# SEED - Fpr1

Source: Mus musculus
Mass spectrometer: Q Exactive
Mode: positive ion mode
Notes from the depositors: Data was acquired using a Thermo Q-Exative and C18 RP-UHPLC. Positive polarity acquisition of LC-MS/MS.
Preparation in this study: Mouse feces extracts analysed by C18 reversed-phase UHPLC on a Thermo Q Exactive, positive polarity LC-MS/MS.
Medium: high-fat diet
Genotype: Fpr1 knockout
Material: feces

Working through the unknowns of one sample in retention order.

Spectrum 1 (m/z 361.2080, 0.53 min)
243.1339 11 C11H19N2O4+ (C4H10N2O2 lost)
242.7377 5
215.1388 33 C10H19N2O3+ (C5H10N2O3 lost)
197.1279 6 C10H17N2O2+ (C5H12N2O4 lost)
196.1435 7 C10H18N3O+ (C5H11NO5 lost)
120.0657 12 C4H10NO3+
119.9601 6
102.0553 10 C4H8NO2+
86.0964 100 C5H12N+
84.0445 7 C4H6NO+
-> Ion formula probably C15H29N4O6+.
Candidates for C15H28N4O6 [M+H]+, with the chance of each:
- 8% Gln-Leu-Thr, CC(C)CC(NC(=O)C(N)CCC(N)=O)C(=O)NC(C(=O)O)C(C)O
- 7% Gln-Ile-Thr, CCC(C)C(NC(=O)C(N)CCC(N)=O)C(=O)NC(C(=O)O)C(C)O
- 4% CC(C)CC(NC(=O)CCC(N)C(=O)O)C(=O)NC(CCN)C(=O)O
- 81% something else

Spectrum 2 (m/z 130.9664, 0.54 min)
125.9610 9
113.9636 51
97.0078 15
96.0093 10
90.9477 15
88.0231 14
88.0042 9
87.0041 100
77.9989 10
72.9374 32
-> Probably not a sample metabolite as such: iron adduct ion, FeC2H5NO2+.

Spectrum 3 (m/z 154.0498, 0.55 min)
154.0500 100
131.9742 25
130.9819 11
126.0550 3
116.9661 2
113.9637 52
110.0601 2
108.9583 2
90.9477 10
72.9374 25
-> Reads as inorganic or metal-containing ion.

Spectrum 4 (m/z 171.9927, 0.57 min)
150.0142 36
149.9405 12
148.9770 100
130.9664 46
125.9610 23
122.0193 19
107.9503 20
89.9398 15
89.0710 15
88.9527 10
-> Reads as inorganic or metal-containing ion.

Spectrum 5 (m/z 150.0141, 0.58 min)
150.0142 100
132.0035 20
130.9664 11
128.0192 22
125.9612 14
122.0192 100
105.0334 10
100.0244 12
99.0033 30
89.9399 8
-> Neutral losses: H2O to 132.0035, CO to 122.0192.

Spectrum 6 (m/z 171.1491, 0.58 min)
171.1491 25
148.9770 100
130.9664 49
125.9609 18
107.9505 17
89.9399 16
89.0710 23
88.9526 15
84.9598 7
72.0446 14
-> Ion formula probably C9H19N2O+. Much of the strong signal is not assigned to this ion.

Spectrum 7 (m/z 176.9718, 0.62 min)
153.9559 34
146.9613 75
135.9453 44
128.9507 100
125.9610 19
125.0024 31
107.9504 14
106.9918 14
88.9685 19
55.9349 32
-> Reads as inorganic or metal-containing ion.

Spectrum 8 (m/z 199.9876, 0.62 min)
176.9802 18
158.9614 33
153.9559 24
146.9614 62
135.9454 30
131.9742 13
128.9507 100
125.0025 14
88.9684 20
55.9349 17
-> Reads as inorganic or metal-containing ion.

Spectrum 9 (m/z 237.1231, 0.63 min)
213.9691 9
213.9228 40
201.9230 6
190.9527 10
183.9126 14
172.9430 10
120.0807 100 C8H10N+ (C4H7NO3 lost)
90.9769 6
86.0966 5 C5H12N+ (C7H5NO3 lost)
55.9349 6
-> Likely formula C12H16N2O3 ([M+H]+, ion C12H17N2O3+). Class: Carboxylic acids and derivatives. A better scan would help confirm this.

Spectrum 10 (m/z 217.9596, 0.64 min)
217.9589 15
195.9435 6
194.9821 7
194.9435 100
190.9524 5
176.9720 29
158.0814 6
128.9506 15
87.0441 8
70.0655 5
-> Reads as inorganic or metal-containing ion.

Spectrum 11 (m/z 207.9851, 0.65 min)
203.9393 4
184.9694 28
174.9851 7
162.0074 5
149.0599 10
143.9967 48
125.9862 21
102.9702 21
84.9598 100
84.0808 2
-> Reads as inorganic or metal-containing ion.

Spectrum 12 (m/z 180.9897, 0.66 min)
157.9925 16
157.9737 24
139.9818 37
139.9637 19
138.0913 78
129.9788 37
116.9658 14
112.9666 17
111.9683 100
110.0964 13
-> Reads as inorganic or metal-containing ion.

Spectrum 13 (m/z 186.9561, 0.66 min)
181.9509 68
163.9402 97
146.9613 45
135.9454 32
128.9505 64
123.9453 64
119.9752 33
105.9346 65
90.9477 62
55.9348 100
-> Reads as inorganic or metal-containing ion.

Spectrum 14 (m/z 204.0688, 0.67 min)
204.0689 35 precursor
186.0583 100 C8H12NO2S+ (H2O lost)
163.9396 14
140.0529 37 C7H10NS+ (CH2O2 + H2O lost)
139.9821 12
132.0111 14 C4H6NO2S+ (C4H8O lost)
128.9509 11
105.0004 10 C3H5O2S+ (C5H9NO lost)
86.0059 14 C3H4NS+ (C5H10O3 lost)
82.0652 38 C5H8N+ (C3H6O3S lost)
-> Likely formula C8H13NO3S ([M+H]+, ion C8H14NO3S+). Class: Carboxylic acids and derivatives.

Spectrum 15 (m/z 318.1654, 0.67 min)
197.1277 10 C10H17N2O2+ (C3H7NO4 lost)
187.0713 66 C7H11N2O4+ (C6H13NO2 lost)
159.0765 100 C6H11N2O3+ (C7H13NO3 lost)
141.0658 84 C6H9N2O2+ (C7H15NO4 lost)
132.1019 43 C6H14NO2+ (C7H10N2O4 lost)
124.0393 25 C6H6NO2+ (C7H18N2O4 lost)
102.0549 38 C4H8NO2+
96.0444 10 C5H6NO+
86.0965 59 C5H12N+
84.0445 16 C4H6NO+
-> Tentatively Gly-Glu-Leu, CC(C)CC(NC(=O)C(CCC(=O)O)NC(=O)CN)C(=O)O or a related isomer (C13H23N3O6, [M+H]+). Class: Carboxylic acids and derivatives.
Candidates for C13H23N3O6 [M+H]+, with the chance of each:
- 33% Gly-Glu-Leu, CC(C)CC(NC(=O)C(CCC(=O)O)NC(=O)CN)C(=O)O
- 9% Gly-Glu-Ile, CCC(C)C(NC(=O)C(CCC(=O)O)NC(=O)CN)C(=O)O
- 58% something else
